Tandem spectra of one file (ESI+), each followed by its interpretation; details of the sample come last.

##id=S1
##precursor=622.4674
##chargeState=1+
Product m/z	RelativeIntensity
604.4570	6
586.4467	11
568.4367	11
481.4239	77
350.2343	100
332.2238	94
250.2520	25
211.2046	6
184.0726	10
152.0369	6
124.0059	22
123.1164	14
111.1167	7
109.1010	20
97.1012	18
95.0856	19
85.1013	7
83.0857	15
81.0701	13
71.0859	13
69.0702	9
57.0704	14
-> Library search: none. Ranked ion formulas (unconfirmed): C33H68NO7S+, score 0.15. Neutral losses: 3 H2O to 568.4367. Fragments with one fitting formula: 123.1164 C9H15+, 111.1167 C8H15+, 109.1010 C8H13+, 97.1012 C7H13+, 95.0856 C7H11+, 85.1013 C6H13+, 83.0857 C6H11+, 81.0701 C6H9+, 71.0859 C5H11+, 69.0702 C5H9+, 57.0704 C4H9+. Elutes at 1523 s.

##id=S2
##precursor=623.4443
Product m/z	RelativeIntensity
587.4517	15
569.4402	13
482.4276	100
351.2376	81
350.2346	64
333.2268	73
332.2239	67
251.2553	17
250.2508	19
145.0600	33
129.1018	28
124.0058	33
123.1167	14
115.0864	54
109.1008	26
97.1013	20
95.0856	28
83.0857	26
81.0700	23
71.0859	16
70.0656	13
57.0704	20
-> Tentative composition C32H65NO8P+. The selected precursor is its M+1 isotope peak. Elutes at 1533 s.

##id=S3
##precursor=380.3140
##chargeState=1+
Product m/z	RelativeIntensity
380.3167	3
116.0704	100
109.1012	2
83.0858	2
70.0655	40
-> Tentatively the lipid FA 18:2 amide of valine (C23H41NO3, [M+H]+). Elutes at 1526 s.
Peaks:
70.0655 C4H8N+
116.0704 C5H10NO2+
380.3167 precursor

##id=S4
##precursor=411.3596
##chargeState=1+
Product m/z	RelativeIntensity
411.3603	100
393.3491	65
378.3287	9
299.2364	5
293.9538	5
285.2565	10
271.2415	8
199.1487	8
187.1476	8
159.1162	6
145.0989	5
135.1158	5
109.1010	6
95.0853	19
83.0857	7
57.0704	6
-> Ion formula C29H47O+; adduct and structure open. Class: Steroids and steroid derivatives. Elutes at 1495 s.
Peaks:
57.0704 C4H9+
83.0857 C6H11+
95.0853 C7H11+
109.1010 C8H13+
135.1158 C10H15+
159.1162 C12H15+
187.1476 C14H19+
199.1487 C15H19+
271.2415 C20H31+
285.2565 C21H33+
299.2364 C21H31O+
378.3287 C28H42+•
411.3603 precursor
Ranked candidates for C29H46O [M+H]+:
4,4-Dimethylcholesta-8,14,24-trienol, CC(C)=CCCC(C)C1CC=C2C3=C(CCC21C)C1(C)CCC(O)C(C)(C)C1CC3, p=0.28
other, p=0.72

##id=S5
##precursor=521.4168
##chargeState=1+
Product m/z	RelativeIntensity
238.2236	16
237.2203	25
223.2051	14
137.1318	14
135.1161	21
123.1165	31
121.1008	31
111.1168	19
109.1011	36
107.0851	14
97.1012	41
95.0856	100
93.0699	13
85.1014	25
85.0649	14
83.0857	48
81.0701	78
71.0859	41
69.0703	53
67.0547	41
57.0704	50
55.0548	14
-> Tentative composition C32H57O5+. Elutes at 1498 s.
Peaks:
55.0548 C4H7+
57.0704 C4H9+
67.0547 C5H7+
69.0703 C5H9+
71.0859 C5H11+
81.0701 C6H9+
83.0857 C6H11+
85.0649 C5H9O+
85.1014 C6H13+
93.0699 C7H9+
95.0856 C7H11+
97.1012 C7H13+
107.0851 C8H11+
109.1011 C8H13+
111.1168 C8H15+
121.1008 C9H13+
123.1165 C9H15+
135.1161 C10H15+
137.1318 C10H17+
223.2051 C15H27O+
237.2203 C16H29O+

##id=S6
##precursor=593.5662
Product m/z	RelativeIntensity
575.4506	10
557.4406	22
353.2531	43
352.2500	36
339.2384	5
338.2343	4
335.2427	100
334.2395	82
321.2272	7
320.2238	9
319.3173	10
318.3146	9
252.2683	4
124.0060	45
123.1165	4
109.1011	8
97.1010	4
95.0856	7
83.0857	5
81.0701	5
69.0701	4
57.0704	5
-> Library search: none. Formula: undetermined. Fragments with one fitting formula: 109.1011 C8H13+, 95.0856 C7H11+, 81.0701 C6H9+. Elutes at 1533 s.

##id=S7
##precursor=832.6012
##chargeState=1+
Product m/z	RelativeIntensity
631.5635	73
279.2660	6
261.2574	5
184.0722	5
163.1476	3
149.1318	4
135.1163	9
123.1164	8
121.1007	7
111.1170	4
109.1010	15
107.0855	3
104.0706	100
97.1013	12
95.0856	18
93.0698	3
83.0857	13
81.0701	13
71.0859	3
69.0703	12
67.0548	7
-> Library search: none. Formula: undetermined. Fragments with one fitting formula: 135.1163 C10H15+, 123.1164 C9H15+, 121.1007 C9H13+, 109.1010 C8H13+, 104.0706 C4H10NO2+, 97.1013 C7H13+, 95.0856 C7H11+, 83.0857 C6H11+, 81.0701 C6H9+, 69.0703 C5H9+, 67.0548 C5H7+. Elutes at 1513 s.

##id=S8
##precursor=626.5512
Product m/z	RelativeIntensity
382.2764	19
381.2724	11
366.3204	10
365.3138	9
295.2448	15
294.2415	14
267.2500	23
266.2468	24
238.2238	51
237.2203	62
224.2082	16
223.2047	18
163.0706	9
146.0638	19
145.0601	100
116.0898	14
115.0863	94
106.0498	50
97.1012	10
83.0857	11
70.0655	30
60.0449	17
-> Tentatively 5-amino-2-(9-tridecanoyloxynonadecanoylamino)pentanoic acid, CCCCCCCCCCCCC(=O)OC(CCCCCCCCCC)CCCCCCCC(=O)NC(CCCN)C(=O)O or a related isomer (C37H72N2O5, [M+H]+). Class: Carboxylic acids and derivatives. The selected precursor is its M+1 isotope peak. Elutes at 1507 s.

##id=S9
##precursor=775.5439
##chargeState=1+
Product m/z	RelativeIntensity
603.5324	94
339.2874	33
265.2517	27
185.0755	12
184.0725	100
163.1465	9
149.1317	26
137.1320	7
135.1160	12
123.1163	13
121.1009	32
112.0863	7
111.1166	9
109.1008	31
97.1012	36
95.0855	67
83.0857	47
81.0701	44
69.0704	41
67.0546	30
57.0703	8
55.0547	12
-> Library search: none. Formula: undetermined. Fragments with one fitting formula: 149.1317 C11H17+, 137.1320 C10H17+, 135.1160 C10H15+, 123.1163 C9H15+, 121.1009 C9H13+, 112.0863 C5H10N3+, 111.1166 C8H15+, 109.1008 C8H13+, 97.1012 C7H13+, 95.0855 C7H11+, 83.0857 C6H11+, 81.0701 C6H9+, 69.0704 C5H9+, 67.0546 C5H7+, 57.0703 C4H9+, 55.0547 C4H7+. Elutes at 1515 s.

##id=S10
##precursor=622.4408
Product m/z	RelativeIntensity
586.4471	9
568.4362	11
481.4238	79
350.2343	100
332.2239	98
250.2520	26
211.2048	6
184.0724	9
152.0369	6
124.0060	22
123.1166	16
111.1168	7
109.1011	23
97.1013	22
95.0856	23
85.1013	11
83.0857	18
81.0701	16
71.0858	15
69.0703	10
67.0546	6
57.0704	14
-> Ion formula C32H65NO8P+; adduct and structure open. Class: Glycerophospholipids. Elutes at 1493 s.
Peaks:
57.0704 C4H9+
67.0546 C5H7+
69.0703 C5H9+
71.0858 C5H11+
81.0701 C6H9+
83.0857 C6H11+
85.1013 C6H13+
95.0856 C7H11+
97.1013 C7H13+
109.1011 C8H13+
111.1168 C8H15+
123.1166 C9H15+
184.0724 C5H15NO4P+
211.2048 C14H27O+
250.2520 C17H32N+
481.4238 C30H57O4+

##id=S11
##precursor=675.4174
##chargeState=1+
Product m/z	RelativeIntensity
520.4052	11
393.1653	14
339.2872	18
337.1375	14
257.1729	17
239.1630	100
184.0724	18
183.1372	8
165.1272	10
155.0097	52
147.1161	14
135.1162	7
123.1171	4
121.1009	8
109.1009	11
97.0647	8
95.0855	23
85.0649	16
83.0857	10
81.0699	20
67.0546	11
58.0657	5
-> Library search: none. Ranked ion formulas (unconfirmed): C33H65NaO10P+, score 0.12. Fragments with one fitting formula: 165.1272 C11H17O+, 147.1161 C11H15+, 135.1162 C10H15+, 121.1009 C9H13+, 109.1009 C8H13+, 97.0647 C6H9O+, 95.0855 C7H11+, 85.0649 C5H9O+, 83.0857 C6H11+, 81.0699 C6H9+, 67.0546 C5H7+. Elutes at 1504 s.

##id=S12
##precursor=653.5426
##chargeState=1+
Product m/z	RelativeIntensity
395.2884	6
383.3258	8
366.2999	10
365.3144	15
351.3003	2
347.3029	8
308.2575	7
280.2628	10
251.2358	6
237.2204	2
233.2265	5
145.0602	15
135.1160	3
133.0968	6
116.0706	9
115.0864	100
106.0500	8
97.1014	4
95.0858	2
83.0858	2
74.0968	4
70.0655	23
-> C38H73N2O6+; most likely C38H72N2O6 as [M+H]+. No structure assigned. Class: Carboxylic acids and derivatives. Elutes at 1537 s.
Peaks:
70.0655 C4H8N+
74.0968 C4H12N+
97.1014 C7H13+
106.0500 C3H8NO3+
115.0864 C5H11N2O+
116.0706 C5H10NO2+
133.0968 C5H13N2O2+
145.0602 C5H9N2O3+
233.2265 C17H29+
251.2358 C17H31O+
280.2628 C18H34NO+
308.2575 C19H34NO2+
365.3144 C22H41N2O2+
366.2999 C22H40NO3+
383.3258 C22H43N2O3+
395.2884 C22H39N2O4+
Ranked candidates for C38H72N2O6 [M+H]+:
CC(C)CCCCCCCCCCCC(CC(=O)NC(CCCN)C(=O)O)OC(=O)CC(=O)CCCCCCCCCCC(C)C (in silico), p=0.15
other, p=0.85

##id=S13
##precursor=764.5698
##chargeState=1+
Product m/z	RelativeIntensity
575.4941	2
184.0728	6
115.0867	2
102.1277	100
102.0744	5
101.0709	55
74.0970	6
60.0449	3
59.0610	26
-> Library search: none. Formula: undetermined. Fragments with one fitting formula: 102.1277 C6H16N+, 101.0709 C4H9N2O+, 74.0970 C4H12N+, 59.0610 C2H7N2+. Elutes at 1502 s.

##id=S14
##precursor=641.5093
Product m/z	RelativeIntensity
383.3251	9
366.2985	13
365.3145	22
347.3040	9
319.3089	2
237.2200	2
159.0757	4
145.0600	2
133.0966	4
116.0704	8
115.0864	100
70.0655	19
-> Tentatively Topostin D (D640), CCCCCCCCCCCCCC(CC(=O)NCC(=O)NC(CO)C(=O)O)OC(=O)CCCCCCCCCCCC(C)C or a related isomer (C36H68N2O7, [M+H]+). Class: Carboxylic acids and derivatives. Elutes at 1509 s.
Peaks:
70.0655 C4H8N+
115.0864 C5H11N2O+
116.0704 C5H10NO2+
159.0757 C6H11N2O3+
347.3040 C22H39N2O+
365.3145 C22H41N2O2+
366.2985 C22H40NO3+
383.3251 C22H43N2O3+

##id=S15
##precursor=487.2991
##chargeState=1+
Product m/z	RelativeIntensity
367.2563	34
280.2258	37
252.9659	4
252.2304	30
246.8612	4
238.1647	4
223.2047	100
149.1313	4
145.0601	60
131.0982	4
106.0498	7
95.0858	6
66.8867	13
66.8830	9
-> C24H43N2O8+; most likely C24H42N2O8 as [M+H]+. No structure assigned. Elutes at 1497 s.
Peaks:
95.0858 C7H11+
106.0498 C3H8NO3+
145.0601 C5H9N2O3+
149.1313 C11H17+
223.2047 C15H27O+
238.1647 C10H24NO5+
280.2258 C17H30NO2+

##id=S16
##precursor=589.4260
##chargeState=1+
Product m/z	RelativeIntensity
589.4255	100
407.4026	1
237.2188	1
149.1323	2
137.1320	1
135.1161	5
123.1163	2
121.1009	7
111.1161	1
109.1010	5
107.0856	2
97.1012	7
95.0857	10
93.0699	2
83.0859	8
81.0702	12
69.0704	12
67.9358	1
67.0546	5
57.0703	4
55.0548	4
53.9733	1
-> Tentative composition C30H62NaO9+. Another ion of the same compound would help confirm this. Elutes at 1521 s.
Peaks:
55.0548 C4H7+
57.0703 C4H9+
67.0546 C5H7+
69.0704 C5H9+
81.0702 C6H9+
83.0859 C6H11+
93.0699 C7H9+
95.0857 C7H11+
97.1012 C7H13+
107.0856 C8H11+
109.1010 C8H13+
111.1161 C8H15+
121.1009 C9H13+
123.1163 C9H15+
135.1161 C10H15+
137.1320 C10H17+
149.1323 C11H17+
237.2188 C14H30NaO+
589.4255 precursor

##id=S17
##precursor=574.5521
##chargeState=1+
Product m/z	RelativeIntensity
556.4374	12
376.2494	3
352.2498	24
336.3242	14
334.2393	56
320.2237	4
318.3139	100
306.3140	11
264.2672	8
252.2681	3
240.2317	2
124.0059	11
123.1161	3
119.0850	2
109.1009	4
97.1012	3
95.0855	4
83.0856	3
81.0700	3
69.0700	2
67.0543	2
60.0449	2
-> Tentatively the lipid Cer 38:2;O2 (C38H73NO3, [M+H-H2O]+). Elutes at 1493 s.
Peaks:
264.2672 C18H34N+
306.3140 C21H40N+
318.3139 C22H40N+
336.3242 C22H42NO+

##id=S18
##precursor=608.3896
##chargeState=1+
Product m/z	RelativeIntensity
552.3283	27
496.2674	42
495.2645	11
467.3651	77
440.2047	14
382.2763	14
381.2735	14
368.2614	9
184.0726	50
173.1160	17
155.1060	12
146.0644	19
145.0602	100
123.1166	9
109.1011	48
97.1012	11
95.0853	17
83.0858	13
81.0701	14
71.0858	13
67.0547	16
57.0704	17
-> Ion formula C30H59NO9P+; adduct and structure open. Class: Glycerophospholipids. Elutes at 1520 s.
Peaks:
57.0704 C4H9+
67.0547 C5H7+
71.0858 C5H11+
81.0701 C6H9+
83.0858 C6H11+
95.0853 C7H11+
97.1012 C7H13+
109.1011 C8H13+
123.1166 C9H15+
155.1060 C9H15O2+
173.1160 C9H17O3+
184.0726 C5H15NO4P+
440.2047 C18H35NO9P+
467.3651 C28H52O3P+
496.2674 C22H43NO9P+
552.3283 C26H51NO9P+ loss of C4H8

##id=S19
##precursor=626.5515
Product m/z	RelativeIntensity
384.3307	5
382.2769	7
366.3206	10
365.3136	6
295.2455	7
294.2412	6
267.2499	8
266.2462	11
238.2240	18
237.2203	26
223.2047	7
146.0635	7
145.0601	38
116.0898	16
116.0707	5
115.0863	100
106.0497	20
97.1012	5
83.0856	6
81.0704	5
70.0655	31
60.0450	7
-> Tentatively 5-amino-2-(9-tridecanoyloxynonadecanoylamino)pentanoic acid, CCCCCCCCCCCCC(=O)OC(CCCCCCCCCC)CCCCCCCC(=O)NC(CCCN)C(=O)O or a related isomer (C37H72N2O5, [M+H]+). Class: Carboxylic acids and derivatives. The selected precursor is its M+1 isotope peak. Elutes at 1531 s.

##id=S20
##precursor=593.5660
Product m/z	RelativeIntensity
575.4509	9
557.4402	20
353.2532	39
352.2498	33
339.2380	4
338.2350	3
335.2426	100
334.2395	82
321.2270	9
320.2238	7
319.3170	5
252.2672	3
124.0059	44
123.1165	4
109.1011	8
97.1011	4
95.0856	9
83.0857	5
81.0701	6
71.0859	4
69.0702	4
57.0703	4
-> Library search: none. Formula: undetermined. Fragments with one fitting formula: 109.1011 C8H13+, 95.0856 C7H11+, 83.0857 C6H11+, 81.0701 C6H9+. Elutes at 1497 s.

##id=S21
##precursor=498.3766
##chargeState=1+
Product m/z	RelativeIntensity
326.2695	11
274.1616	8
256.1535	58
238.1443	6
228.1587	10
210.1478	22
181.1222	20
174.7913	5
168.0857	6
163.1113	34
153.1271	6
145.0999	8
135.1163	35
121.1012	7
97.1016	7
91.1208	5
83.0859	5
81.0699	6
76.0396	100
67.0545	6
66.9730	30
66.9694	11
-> C28H52NO6+; most likely C28H51NO6 as [M+H]+. No structure assigned. Elutes at 1504 s.
Peaks:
67.0545 C5H7+
76.0396 C2H6NO2+
81.0699 C6H9+
83.0859 C6H11+
97.1016 C7H13+
121.1012 C9H13+
135.1163 C10H15+
153.1271 C10H17O+
163.1113 C11H15O+
168.0857 C5H14NO5+
181.1222 C11H17O2+
210.1478 C12H20NO2+
228.1587 C12H22NO3+
238.1443 C13H20NO3+
256.1535 C13H22NO4+
326.2695 C19H36NO3+

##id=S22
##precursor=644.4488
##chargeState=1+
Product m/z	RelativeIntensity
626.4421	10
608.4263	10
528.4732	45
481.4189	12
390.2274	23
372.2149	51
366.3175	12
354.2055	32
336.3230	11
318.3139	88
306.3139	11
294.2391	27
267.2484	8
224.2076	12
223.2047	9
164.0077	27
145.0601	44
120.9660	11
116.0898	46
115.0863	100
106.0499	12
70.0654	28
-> Tentative composition C36H63NNaO7+. Another ion of the same compound would help confirm this. Elutes at 1498 s.
Peaks:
70.0654 C4H8N+
106.0499 C3H8NO3+
164.0077 C6H5NaO4+•
223.2047 C15H27O+
294.2391 C16H33NNaO2+
336.3230 C20H43NNaO+
354.2055 C22H28NO3+
372.2149 C20H31NNaO4+
390.2274 C22H32NO5+
528.4732 C33H63NNaO2+

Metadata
Source: Lentibacter algarum
Acquired on: Q Exactive Plus
Preparation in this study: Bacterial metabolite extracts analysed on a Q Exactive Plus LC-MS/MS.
Material: bacterial metabolite extract
Setting: Wadden Sea isolate
Dataset: microbeMASST submission MPI Bremen
